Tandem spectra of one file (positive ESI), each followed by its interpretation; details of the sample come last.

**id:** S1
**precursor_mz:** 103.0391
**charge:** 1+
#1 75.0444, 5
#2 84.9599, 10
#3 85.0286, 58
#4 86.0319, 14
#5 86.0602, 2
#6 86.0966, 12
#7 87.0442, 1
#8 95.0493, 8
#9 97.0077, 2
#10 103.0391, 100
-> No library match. No confident formula. Neutral losses: H2O to 85.0286. Small ions: 85.0286 C4H5O2+, 75.0444 C3H7O2+. Retention 3.2 min.

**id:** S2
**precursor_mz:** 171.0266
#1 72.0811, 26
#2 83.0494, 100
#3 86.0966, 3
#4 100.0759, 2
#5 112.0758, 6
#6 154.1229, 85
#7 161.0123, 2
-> Ion formula probably C5H8NaO5+. Retention 3.4 min.

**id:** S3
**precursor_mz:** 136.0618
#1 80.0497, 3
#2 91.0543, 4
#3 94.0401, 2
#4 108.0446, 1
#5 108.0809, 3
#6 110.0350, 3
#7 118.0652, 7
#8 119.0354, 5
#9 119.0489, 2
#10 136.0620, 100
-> The ion is C5H6N5+. Retention 3.2 min.

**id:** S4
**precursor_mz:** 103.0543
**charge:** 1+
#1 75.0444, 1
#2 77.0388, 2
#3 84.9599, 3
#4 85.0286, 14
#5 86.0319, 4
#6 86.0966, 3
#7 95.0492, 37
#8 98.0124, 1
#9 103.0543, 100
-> Ion formula probably C8H7+. This scan alone may not settle the call. Retention 3.4 min.

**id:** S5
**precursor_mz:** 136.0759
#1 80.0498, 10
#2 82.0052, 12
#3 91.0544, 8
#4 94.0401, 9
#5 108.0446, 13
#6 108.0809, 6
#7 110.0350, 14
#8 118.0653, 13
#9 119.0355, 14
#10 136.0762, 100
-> The ion is C8H10NO+. Retention 3.1 min.
Fragment ions: 80.0498: C5H6N+ (loss of C3H4O) | 91.0544: C7H7+ (loss of CH3NO) | 108.0446: C6H6NO+ (loss of C2H4) | 108.0809: C7H10N+ (loss of CO) | 118.0653: C8H8N+ (loss of H2O) | 136.0762: precursor

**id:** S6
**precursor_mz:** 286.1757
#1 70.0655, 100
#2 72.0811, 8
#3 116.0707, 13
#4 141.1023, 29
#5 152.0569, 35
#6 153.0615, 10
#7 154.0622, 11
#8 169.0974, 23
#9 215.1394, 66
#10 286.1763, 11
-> Tentatively Ala-Pro-Val, CC(N)C(=O)N1CCCC1C(=O)NC(C(=O)O)C(C)C or a related isomer (C13H23N3O4, [M+H]+). Retention 3.3 min.
Candidates for C13H23N3O4 [M+H]+, with the chance of each: Ala-Pro-Val, CC(N)C(=O)N1CCCC1C(=O)NC(C(=O)O)C(C)C 63% | other 37%
Fragment ions: 70.0655: C4H8N+ | 72.0811: C4H10N+ | 116.0707: C5H10NO2+ | 141.1023: C7H13N2O+ | 169.0974: C8H13N2O2+ | 215.1394: C10H19N2O3+ (loss of C3H5NO) | 286.1763: precursor

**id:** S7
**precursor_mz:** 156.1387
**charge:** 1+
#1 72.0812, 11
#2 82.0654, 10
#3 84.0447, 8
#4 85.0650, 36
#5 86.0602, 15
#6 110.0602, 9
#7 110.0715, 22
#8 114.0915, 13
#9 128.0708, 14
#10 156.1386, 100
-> Ion formula probably C9H18NO+. Retention 3.1 min.
Fragment ions: 72.0812: C4H10N+ (loss of C5H8O) | 82.0654: C5H8N+ (loss of C4H10O) | 84.0447: C4H6NO+ (loss of C5H12) | 85.0650: C5H9O+ (loss of C4H9N) | 86.0602: C4H8NO+ (loss of C5H10) | 114.0915: C6H12NO+ (loss of C3H6) | 156.1386: precursor

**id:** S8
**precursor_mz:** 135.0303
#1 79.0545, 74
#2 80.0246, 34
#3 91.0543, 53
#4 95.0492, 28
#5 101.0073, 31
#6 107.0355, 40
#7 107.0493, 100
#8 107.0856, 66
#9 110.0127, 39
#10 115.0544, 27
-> The ion is C5H3N4O+. This scan alone may not settle the call. Much of the strong signal is not assigned to this ion. Retention 3.2 min.

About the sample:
Species: Solanum lycopersicum
Acquired on: Q Exactive
Sample metadata: extract: methanol-water (1:1); material: Endocarp; method: Scherzo column, positive ESI, Q Exactive
Project: Tomato Endophyte Positive Mode
